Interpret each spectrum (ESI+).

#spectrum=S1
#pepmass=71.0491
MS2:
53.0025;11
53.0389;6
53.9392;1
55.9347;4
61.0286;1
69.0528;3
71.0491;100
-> Tentative composition C4H7O+. RT = 103 s

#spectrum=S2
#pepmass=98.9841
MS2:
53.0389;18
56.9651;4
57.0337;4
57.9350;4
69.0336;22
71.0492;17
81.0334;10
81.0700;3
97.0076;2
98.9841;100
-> No formula scored well. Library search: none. RT = 103 s

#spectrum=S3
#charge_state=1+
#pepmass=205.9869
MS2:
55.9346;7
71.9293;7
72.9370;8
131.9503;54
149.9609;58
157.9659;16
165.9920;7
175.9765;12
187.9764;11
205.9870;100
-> Likely inorganic or metal-containing ion. Estimated probability 0.80. RT = 104 s

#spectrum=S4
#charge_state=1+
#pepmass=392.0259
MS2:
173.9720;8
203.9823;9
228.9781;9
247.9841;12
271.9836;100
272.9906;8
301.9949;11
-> Likely inorganic or metal-containing ion. Estimated probability 0.65. RT = 104 s

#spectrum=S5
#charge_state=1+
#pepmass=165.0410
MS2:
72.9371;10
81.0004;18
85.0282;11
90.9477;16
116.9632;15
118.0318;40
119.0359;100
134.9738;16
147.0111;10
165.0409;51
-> Tentative composition C5H10NO3S+. What was isolated is the M+1 isotope of that ion. RT = 104 s

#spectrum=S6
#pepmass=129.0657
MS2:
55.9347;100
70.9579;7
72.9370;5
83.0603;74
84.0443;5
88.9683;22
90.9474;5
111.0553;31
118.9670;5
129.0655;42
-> Ion formula C5H9N2O2+; adduct and structure open. A better scan would help confirm this. RT = 104 s

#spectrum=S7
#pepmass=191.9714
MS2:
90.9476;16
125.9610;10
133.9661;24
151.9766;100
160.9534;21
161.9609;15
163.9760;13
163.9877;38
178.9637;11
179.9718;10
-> Likely inorganic or metal-containing ion. Estimated probability 0.80. RT = 104 s

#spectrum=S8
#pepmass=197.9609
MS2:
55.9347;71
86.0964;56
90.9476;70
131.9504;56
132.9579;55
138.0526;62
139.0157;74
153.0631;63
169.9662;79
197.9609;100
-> Likely inorganic or metal-containing ion. Estimated probability 0.65. RT = 105 s

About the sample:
Organism or sample type: Homo sapiens
Method: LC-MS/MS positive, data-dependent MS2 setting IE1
Material: serum (reference material SRM 971)
Dataset: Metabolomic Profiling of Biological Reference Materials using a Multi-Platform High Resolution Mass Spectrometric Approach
Keywords: Metabolomics, Biofluid
